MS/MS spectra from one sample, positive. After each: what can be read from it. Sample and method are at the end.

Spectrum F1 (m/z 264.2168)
183.138, 1.00 = C11H19O2+
201.148, 0.74 = C11H21O3+
116.071, 0.46
120.081, 0.40
73.065, 0.21 = C4H9O+
71.049, 0.20 = C4H7O+
93.070, 0.17 = C7H9+
97.065, 0.14 = C6H9O+
95.086, 0.14 = C7H11+
99.081, 0.13 = C6H11O+
Interpretation: Ion formula probably C13H30NO4+. (p = 0.81). Observed at 1.7 min.

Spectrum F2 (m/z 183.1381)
113.964, 1.00
97.065, 0.99 = C6H9O+
123.080, 0.95 = C8H11O+
99.044, 0.73 = C5H7O2+
99.080, 0.69 = C6H11O+
137.096, 0.68 = C9H13O+
95.086, 0.66 = C7H11+
119.086, 0.63 = C9H11+
165.091, 0.63
125.060, 0.53 = C7H9O2+
Interpretation: C11H19O2+; most likely C11H18O2 as [M+H]+. No structure assigned. (p = 0.74). Observed at 1.8 min.

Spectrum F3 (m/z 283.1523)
283.152, 1.00 = precursor
89.060, 0.57 = C4H9O2+
265.142, 0.25 = C13H22NaO4+
133.086, 0.25 = C6H13O3+
99.044, 0.14 = C5H7O2+
247.132, 0.07
239.149, 0.07
188.071, 0.06
73.029, 0.05 = C3H5O2+
95.049, 0.05 = C6H7O+
Interpretation: Ion formula probably C13H24NaO5+. A better scan would help confirm this. (p = 0.82). Observed at 1.8 min.

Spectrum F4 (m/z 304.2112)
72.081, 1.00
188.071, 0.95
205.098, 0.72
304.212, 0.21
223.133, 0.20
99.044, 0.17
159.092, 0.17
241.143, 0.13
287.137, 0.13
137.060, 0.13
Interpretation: Ion formula probably C15H30NO5+. Another ion of the same compound would help confirm this. Observed at 1.8 min.

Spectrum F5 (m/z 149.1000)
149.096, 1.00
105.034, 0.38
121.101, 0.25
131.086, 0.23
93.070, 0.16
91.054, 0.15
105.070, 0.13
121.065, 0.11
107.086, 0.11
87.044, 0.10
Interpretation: No confident match or formula. Observed at 1.8 min.

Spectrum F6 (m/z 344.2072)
344.204, 1.00 = precursor
89.060, 0.81 = C4H9O2+
181.050, 0.75 = C9H9O4+
113.071, 0.69
133.086, 0.49 = C6H13O3+
86.097, 0.27 = C5H12N+
327.201, 0.26
182.053, 0.21
95.060, 0.20
70.065, 0.18 = C4H8N+
Interpretation: Ion formula probably C17H30NO6+. (p = 0.76). Observed at 1.8 min.

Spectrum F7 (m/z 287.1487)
167.070, 1.00 = C9H11O3+
163.075, 0.49
195.102, 0.38 = C11H15O3+
213.112, 0.32 = C11H17O4+
107.049, 0.30 = C7H7O+
135.080, 0.16 = C9H11O+
193.086, 0.07 = C11H13O3+
211.097, 0.06 = C11H15O4+
100.076, 0.05
168.074, 0.04
Interpretation: C14H23O6+; most likely C14H22O6 as [M+H]+. No structure assigned. (p = 0.86). Observed at 1.8 min.
Candidates for C14H22O6 [M+H]+, with the chance of each: COc1cc(CCCO)cc(OC)c1OC(CO)CO: 0.14; not listed: 0.86

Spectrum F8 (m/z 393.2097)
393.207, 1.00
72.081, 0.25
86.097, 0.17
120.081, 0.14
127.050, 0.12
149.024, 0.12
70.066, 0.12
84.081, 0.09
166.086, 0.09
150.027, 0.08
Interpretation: By mass alone: 120.081 C8H10N+, 86.097 C5H12N+, 84.081 C5H10N+, 72.081 C4H10N+, 70.066 C4H8N+. Observed at 1.8 min.

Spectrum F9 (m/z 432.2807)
89.060, 1.00 = C4H9O2+
133.086, 0.59 = C6H13O3+
177.112, 0.16 = C8H17O4+
415.254, 0.11 = C18H39O10+
87.044, 0.06 = C4H7O2+
221.138, 0.03
Interpretation: Likely Nonaethylene glycol, OCCOCCOCCOCCOCCOCCOCCOCCOCCO (C18H38O10, [M+NH4]+). Class: Organooxygen compounds. (p = 0.88). Observed at 1.9 min.
Candidates for C18H38O10 [M+NH4]+, with the chance of each: Nonaethylene glycol, OCCOCCOCCOCCOCCOCCOCCOCCOCCO: 0.88; not listed: 0.12

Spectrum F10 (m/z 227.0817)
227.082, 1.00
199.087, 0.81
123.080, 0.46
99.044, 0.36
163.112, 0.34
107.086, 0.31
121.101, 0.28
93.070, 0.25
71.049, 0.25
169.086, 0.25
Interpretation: Ion formula probably C13H11N2O2+. A better scan would help confirm this. Observed at 1.9 min.

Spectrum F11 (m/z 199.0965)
93.070, 1.00 = C7H9+
153.091, 0.96 = C9H13O2+
107.086, 0.73 = C8H11+
182.118, 0.69
135.080, 0.53 = C9H11O+
139.075, 0.41 = C8H11O2+
154.123, 0.41
199.097, 0.23 = precursor
140.047, 0.21 = C7H8O3+•
112.076, 0.20
Interpretation: C10H15O4+; most likely C10H14O4 as [M+H]+. No structure assigned. (p = 0.75). Observed at 1.9 min.

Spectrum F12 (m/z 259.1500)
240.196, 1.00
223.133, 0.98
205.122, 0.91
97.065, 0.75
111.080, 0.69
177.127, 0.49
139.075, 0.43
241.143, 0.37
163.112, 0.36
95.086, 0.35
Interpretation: By mass alone: 95.086 C7H11+. Observed at 1.9 min.

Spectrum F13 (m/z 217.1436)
97.101, 1.00 = C7H13+
217.144, 0.87 = precursor
125.096, 0.60 = C8H13O+
55.055, 0.55 = C4H7+
107.086, 0.39 = C8H11+
79.054, 0.37 = C6H7+
83.086, 0.36 = C6H11+
57.034, 0.24 = C3H5O+
81.070, 0.22 = C6H9+
67.055, 0.18 = C5H7+
Interpretation: Tentatively the lipid MG 8:0;O (C11H22O5, [M+H-H2O]+). (p = 0.77). Observed at 1.9 min.

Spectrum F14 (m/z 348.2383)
348.238, 1.00 = precursor
330.227, 0.44 = C17H32NO5+
101.060, 0.14 = C5H9O2+
174.113, 0.13 = C8H16NO3+
312.216, 0.12 = C17H30NO4+
195.138, 0.07
118.086, 0.07 = C5H12NO2+
100.076, 0.07 = C5H10NO+
81.070, 0.04 = C6H9+
55.054, 0.04 = C4H7+
Interpretation: C17H34NO6+; most likely C17H33NO6 as [M+H]+. No structure assigned. (p = 0.83). Observed at 1.9 min.

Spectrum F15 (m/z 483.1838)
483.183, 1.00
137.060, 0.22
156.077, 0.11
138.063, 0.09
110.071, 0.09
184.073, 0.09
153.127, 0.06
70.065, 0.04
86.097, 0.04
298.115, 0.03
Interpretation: By mass alone: 86.097 C5H12N+, 70.065 C4H8N+. Observed at 1.9 min.

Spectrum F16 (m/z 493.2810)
493.281, 1.00 = precursor
265.086, 0.62 = C17H13O3+
279.138, 0.58 = C19H19O2+
155.118, 0.41 = C8H15N2O+
297.148, 0.34 = C19H21O3+
133.065, 0.29 = C9H9O+
251.070, 0.23 = C16H11O3+
98.096, 0.21 = C6H12N+
229.202, 0.20 = C11H25N4O+
85.029, 0.19 = C4H5O2+
Interpretation: Tentatively O=C1C2c3cc(ccc3OC2c2ccc(O)cc2)C2CC(O)=NCCCN1CCCCNCCCN2 or a related isomer (C28H36N4O4, [M+H]+). A better scan would help confirm this. (p = 0.51). Observed at 1.9 min.
Candidates for C28H36N4O4 [M+H]+, with the chance of each: O=C1C2c3cc(ccc3OC2c2ccc(O)cc2)C2CC(O)=NCCCN1CCCCNCCCN2: 0.31; O=C1CC2NCCCNCCCCN(CCCN1)C(=O)C=Cc1ccc(O)c(c1)Oc1ccc2cc1: 0.11; O=C1CC2NCCCNCCCCN(CCCN1)C(=O)C1c3c(cccc32)OC1c1ccc(O)cc1: 0.10; O=C1CC2NCCCCNCCCN(CCCN1)C(=O)C1c3cc2ccc3OC1c1ccc(O)cc1: 0.05; not listed: 0.43

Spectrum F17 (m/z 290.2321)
127.075, 1.00 = C7H11O2+
209.154, 0.43 = C13H21O2+
153.091, 0.32 = C9H13O2+
99.044, 0.28 = C5H7O2+
237.112, 0.25
230.175, 0.23 = C12H24NO3+
83.049, 0.20 = C5H7O+
109.101, 0.17 = C8H13+
212.165, 0.17 = C12H22NO2+
101.060, 0.17 = C5H9O2+
Interpretation: Ion formula probably C15H32NO4+. (p = 0.74). Observed at 1.9 min.

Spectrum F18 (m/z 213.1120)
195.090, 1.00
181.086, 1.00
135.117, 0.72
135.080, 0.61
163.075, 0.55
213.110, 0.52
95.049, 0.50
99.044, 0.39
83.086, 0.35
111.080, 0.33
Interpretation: Mass differences fit CH4O to 181.086. By mass alone: 135.117 C10H15+, 83.086 C6H11+. Observed at 1.9 min.

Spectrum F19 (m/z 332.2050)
332.205, 1.00 = precursor
272.185, 0.60 = C14H26NO4+
84.081, 0.51 = C5H10N+
86.097, 0.49 = C5H12N+
173.129, 0.45
286.201, 0.39 = C15H28NO4+
149.060, 0.39 = C9H9O2+
130.086, 0.35 = C6H12NO2+
250.180, 0.30 = C15H24NO2+
129.102, 0.25
Interpretation: Ion formula probably C16H30NO6+. A better scan would help confirm this. (p = 0.72). Observed at 2.0 min.

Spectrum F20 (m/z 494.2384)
279.138, 1.00
297.148, 0.55 = C19H21O3+
133.065, 0.42 = C9H9O+
85.029, 0.28 = C4H5O2+
107.049, 0.17 = C7H7O+
211.075, 0.16 = C14H11O2+
237.091, 0.16 = C16H13O2+
177.091, 0.16 = C11H13O2+
225.091, 0.15 = C15H13O2+
131.049, 0.14 = C9H7O+
Interpretation: C25H36NO9+; most likely C25H32O9 as [M+NH4]+. No structure assigned. (p = 0.95). Observed at 2.0 min.

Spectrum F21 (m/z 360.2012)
128.071, 1.00 = C6H10NO2+
174.076, 0.84 = C7H12NO4+
156.066, 0.70 = C7H10NO3+
86.097, 0.47 = C5H12N+
201.124, 0.42
360.202, 0.32 = precursor
101.060, 0.14 = C5H9O2+
200.140, 0.11
229.119, 0.11
126.091, 0.09 = C7H12NO+
Interpretation: C17H30NO7+; most likely C17H29NO7 as [M+H]+. No structure assigned. Class: Carboxylic acids and derivatives. (p = 0.86). Observed at 2.0 min.

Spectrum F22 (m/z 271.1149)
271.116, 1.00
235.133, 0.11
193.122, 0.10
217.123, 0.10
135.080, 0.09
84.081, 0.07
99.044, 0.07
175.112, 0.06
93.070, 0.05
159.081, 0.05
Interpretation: By mass alone: 93.070 C7H9+, 84.081 C5H10N+. Observed at 2.0 min.

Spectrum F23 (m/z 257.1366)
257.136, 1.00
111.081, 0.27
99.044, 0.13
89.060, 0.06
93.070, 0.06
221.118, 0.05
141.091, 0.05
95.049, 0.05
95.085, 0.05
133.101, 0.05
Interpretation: Candidate ion formulas, none certain: C13H21O5+ (96% of fragment height). The first would be C13H20O5 as [M+H]+. Assuming C13H21O5+: peaks explained: 221.118 C13H17O3+, 141.091 C8H13O2+, 133.101 C10H13+, 111.081 C7H11O+, 99.044 C5H7O2+, 95.085 C7H11+, 95.049 C6H7O+, 93.070 C7H9+, 89.060 C4H9O2+. Observed at 2.0 min.

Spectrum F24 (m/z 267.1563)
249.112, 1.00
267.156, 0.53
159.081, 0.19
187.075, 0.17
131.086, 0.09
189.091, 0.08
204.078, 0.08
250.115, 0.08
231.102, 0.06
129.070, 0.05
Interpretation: The ion is C13H24NaO4+. Another ion of the same compound would help confirm this. Much of the strong signal is not assigned to this ion. Observed at 2.0 min.

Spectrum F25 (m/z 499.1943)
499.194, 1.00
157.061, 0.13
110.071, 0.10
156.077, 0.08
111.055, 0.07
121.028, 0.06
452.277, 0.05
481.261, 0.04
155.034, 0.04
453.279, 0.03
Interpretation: By mass alone: 111.055 C5H7N2O+. Observed at 2.0 min.

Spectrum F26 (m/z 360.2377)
360.240, 1.00 = precursor
174.113, 0.48 = C8H16NO3+
185.117, 0.44 = C10H17O3+
100.076, 0.40 = C5H10NO+
209.117, 0.34
201.123, 0.28
86.097, 0.25 = C5H12N+
99.044, 0.25 = C5H7O2+
288.180, 0.25 = C14H26NO5+
181.049, 0.24 = C9H9O4+
Interpretation: Ion formula probably C18H34NO6+. (p = 0.72). Observed at 2.1 min.

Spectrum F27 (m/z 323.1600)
164.071, 1.00 = C9H10NO2+
182.081, 0.88 = C9H12NO3+
124.076, 0.24 = C7H10NO+
305.137, 0.16
136.076, 0.11 = C8H10NO+
99.044, 0.09 = C5H7O2+
109.065, 0.08 = C7H9O+
81.070, 0.08 = C6H9+
95.049, 0.08 = C6H7O+
219.150, 0.07 = C13H19N2O+
Interpretation: C16H23N2O5+; most likely C16H22N2O5 as [M+H]+. No structure assigned. (p = 0.74). Observed at 2.1 min.
Candidates for C16H22N2O5 [M+H]+, with the chance of each: CC(C)CNC(=O)COC(=O)CN1C(=O)C2CC=CCC2C1=O: 0.05; CCCCNC(=O)COC(=O)CN1C(=O)C2CC=CCC2C1=O: 0.04; CC(C)(C)NC(=O)COC(=O)CN1C(=O)C2CC=CCC2C1=O: 0.03; not listed: 0.88

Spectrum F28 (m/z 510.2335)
295.132, 1.00
277.122, 0.85 = C19H17O2+
253.086, 0.50 = C16H13O3+
211.075, 0.42 = C14H11O2+
237.091, 0.35 = C16H13O2+
313.143, 0.33 = C19H21O4+
235.075, 0.18 = C16H11O2+
259.112, 0.17 = C19H15O+
249.091, 0.17 = C17H13O2+
253.122, 0.14 = C17H17O2+
Interpretation: C25H36NO10+; most likely C25H32O10 as [M+NH4]+. No structure assigned. (p = 1.00). Observed at 2.1 min.

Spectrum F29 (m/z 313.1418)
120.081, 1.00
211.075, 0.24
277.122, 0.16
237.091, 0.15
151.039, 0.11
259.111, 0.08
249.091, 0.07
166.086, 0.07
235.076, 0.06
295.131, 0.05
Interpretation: Mass differences fit 2 H2O to 277.122. By mass alone: 120.081 C8H10N+. Observed at 2.1 min.

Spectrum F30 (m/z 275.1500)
173.117, 1.00 = C9H17O3+
99.044, 0.88 = C5H7O2+
109.101, 0.79 = C8H13+
125.096, 0.79 = C8H13O+
275.148, 0.40 = precursor
67.055, 0.40 = C5H7+
107.086, 0.37 = C8H11+
155.107, 0.36 = C9H15O2+
97.065, 0.25 = C6H9O+
143.107, 0.23 = C8H15O2+
Interpretation: C13H23O6+; most likely C13H22O6 as [M+H]+. No structure assigned. (p = 0.75). Observed at 2.1 min.

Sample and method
Source given for the study: environmental samples
Instrument: Q Exactive
Study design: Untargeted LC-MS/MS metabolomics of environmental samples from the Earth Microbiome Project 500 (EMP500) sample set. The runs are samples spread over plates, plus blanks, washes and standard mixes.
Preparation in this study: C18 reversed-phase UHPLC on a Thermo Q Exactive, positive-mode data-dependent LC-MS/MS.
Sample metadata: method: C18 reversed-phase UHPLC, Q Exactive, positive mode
Study: EMP 500 Metabolomics
